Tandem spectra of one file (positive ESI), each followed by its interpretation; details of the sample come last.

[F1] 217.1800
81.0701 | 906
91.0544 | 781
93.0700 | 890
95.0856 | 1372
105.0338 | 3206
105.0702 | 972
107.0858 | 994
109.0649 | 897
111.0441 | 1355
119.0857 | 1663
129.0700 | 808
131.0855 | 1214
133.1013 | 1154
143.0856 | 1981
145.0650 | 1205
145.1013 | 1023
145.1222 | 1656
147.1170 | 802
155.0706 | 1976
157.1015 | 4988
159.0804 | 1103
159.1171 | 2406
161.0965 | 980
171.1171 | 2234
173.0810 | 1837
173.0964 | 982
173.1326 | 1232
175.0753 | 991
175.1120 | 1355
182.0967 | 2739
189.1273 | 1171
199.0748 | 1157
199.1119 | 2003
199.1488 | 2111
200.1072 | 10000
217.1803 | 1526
Ion C12H25O3+, likely [M+H]+ of C12H24O3; structure open. Some main peaks are unassigned, so the spectrum may be mixed. RT = 7.2 min

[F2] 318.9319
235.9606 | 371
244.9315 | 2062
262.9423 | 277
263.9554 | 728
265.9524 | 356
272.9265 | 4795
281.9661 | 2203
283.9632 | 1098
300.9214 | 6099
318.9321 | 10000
Precursor loses H2O to 300.9214, CH2O2 to 272.9265, C2H2O3 to 244.9315. No formula scored well. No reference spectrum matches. RT = 7.2 min

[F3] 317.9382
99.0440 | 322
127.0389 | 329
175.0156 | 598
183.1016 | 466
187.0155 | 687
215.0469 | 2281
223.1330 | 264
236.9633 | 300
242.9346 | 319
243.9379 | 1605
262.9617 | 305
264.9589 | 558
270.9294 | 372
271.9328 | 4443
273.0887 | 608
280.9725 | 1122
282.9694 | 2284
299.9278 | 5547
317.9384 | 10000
Precursor loses H2O to 299.9278, CH2O2 to 271.9328, C2H2O3 to 243.9379. Small ions: 99.0440 C5H7O2+. No formula scored well. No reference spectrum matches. RT = 7.2 min

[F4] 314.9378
233.9633 | 570
240.9373 | 2112 [C11H4Cl3+]
258.9480 | 250 [C11H6Cl3O+]
261.9583 | 992
268.9323 | 4961 [C12H4Cl3O+]
278.9611 | 347 [C13H5Cl2O3+]
279.9690 | 3464 [C13H6Cl2O3+•]
296.9272 | 6211 [C13H4Cl3O2+]
314.9377 | 10000 [precursor]
Ion C13H6Cl3O3+, likely [M+H]+ of C13H5Cl3O3; structure open. RT = 7.2 min

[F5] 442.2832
89.0598 | 1553 [C4H9O2+]
99.0441 | 3337 [C5H7O2+]
99.0805 | 688 [C6H11O+]
115.0754 | 1226 [C6H11O2+]
117.0911 | 10000 [C6H13O2+]
133.0860 | 992 [C6H13O3+]
175.1330 | 4043 [C9H19O3+]
233.1749 | 1639 [C12H25O4+]
251.1855 | 668 [C12H27O5+]
425.3110 | 1254
Tentative composition C20H44NO7S+. This ion alone may not settle the call. RT = 7.2 min

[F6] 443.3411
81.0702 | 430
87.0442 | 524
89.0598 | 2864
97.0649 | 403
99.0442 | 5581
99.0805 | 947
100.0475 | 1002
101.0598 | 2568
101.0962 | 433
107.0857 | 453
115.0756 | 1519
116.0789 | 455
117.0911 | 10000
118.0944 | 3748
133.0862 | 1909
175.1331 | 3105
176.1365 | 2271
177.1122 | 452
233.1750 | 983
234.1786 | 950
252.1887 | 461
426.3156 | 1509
Tentatively PPG (7), CC(O)COC(C)COC(C)COC(C)COC(C)COC(C)COC(C)CO or a related isomer (C21H44O8, [M+NH4]+). What was isolated is the M+1 isotope of that ion. RT = 7.3 min

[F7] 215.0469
81.0701 | 1927 [C6H9+]
83.0859 | 495 [C6H11+]
85.0650 | 869 [C5H9O+]
91.0544 | 1095 [C7H7+]
93.0699 | 544 [C7H9+]
95.0493 | 1177 [C6H7O+]
95.0856 | 2932 [C7H11+]
96.0890 | 654
97.0649 | 754 [C6H9O+]
98.9843 | 823 [H4O4P+]
105.0699 | 923 [C8H9+]
107.0492 | 894 [C7H7O+]
107.0858 | 803 [C8H11+]
109.1014 | 1387
115.0542 | 1600 [C9H7+]
117.0700 | 1973 [C9H9+]
119.0857 | 1266 [C9H11+]
123.0806 | 758 [C8H11O+]
133.1013 | 934
135.1171 | 565
137.0963 | 760
145.1016 | 483
155.0857 | 2039
157.0648 | 625
161.1329 | 1926
162.1358 | 645
169.1016 | 1014
173.0963 | 2035
175.0157 | 9692 [C6H8O4P+]
179.1435 | 1091
187.0157 | 10000 [C7H8O4P+]
187.1118 | 521
197.0367 | 629 [C9H10O3P+]
197.0963 | 931
205.0261 | 1354
215.0472 | 6157 [precursor]
Ion C9H12O4P+, likely [M+H]+ of C9H11O4P; structure open. RT = 7.3 min

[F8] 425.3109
81.0701 | 993 [C6H9+]
83.0494 | 737 [C5H7O+]
93.0700 | 831 [C7H9+]
95.0492 | 930 [C6H7O+]
95.0857 | 1081 [C7H11+]
97.0649 | 925 [C6H9O+]
99.0440 | 1131 [C5H7O2+]
99.0804 | 726 [C6H11O+]
107.0856 | 1400 [C8H11+]
109.0649 | 1016 [C7H9O+]
115.0755 | 867 [C6H11O2+]
117.0911 | 10000 [C6H13O2+]
119.0858 | 743 [C9H11+]
121.1010 | 704 [C9H13+]
123.0807 | 876 [C8H11O+]
125.0597 | 756 [C7H9O2+]
133.1014 | 988 [C10H13+]
135.0806 | 817 [C9H11O+]
145.1015 | 732 [C11H13+]
147.0804 | 728 [C10H11O+]
147.1165 | 721 [C11H15+]
149.0965 | 824 [C10H13O+]
159.1170 | 865 [C12H15+]
161.0963 | 809 [C11H13O+]
163.0759 | 977 [C10H11O2+]
163.1118 | 734 [C11H15O+]
171.1171 | 692 [C13H15+]
173.0962 | 751 [C12H13O+]
175.1330 | 2708 [C9H19O3+]
233.1753 | 1056 [C12H25O4+]
344.1906 | 771
372.1877 | 934
390.1607 | 863
390.2052 | 1152
408.1684 | 703
408.2092 | 950
Likely PPG (7), CC(O)COC(C)COC(C)COC(C)COC(C)COC(C)COC(C)CO or a close isomer (C21H44O8, [M+H]+). Class: Organooxygen compounds. RT = 7.2 min.
Structure candidates for C21H44O8 [M+H]+, most likely first: PPG (7), CC(O)COC(C)COC(C)COC(C)COC(C)COC(C)COC(C)CO, p=33% | something else, p=67%

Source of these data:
Source given for the study: environmental samples
Instrument: Q Exactive
Study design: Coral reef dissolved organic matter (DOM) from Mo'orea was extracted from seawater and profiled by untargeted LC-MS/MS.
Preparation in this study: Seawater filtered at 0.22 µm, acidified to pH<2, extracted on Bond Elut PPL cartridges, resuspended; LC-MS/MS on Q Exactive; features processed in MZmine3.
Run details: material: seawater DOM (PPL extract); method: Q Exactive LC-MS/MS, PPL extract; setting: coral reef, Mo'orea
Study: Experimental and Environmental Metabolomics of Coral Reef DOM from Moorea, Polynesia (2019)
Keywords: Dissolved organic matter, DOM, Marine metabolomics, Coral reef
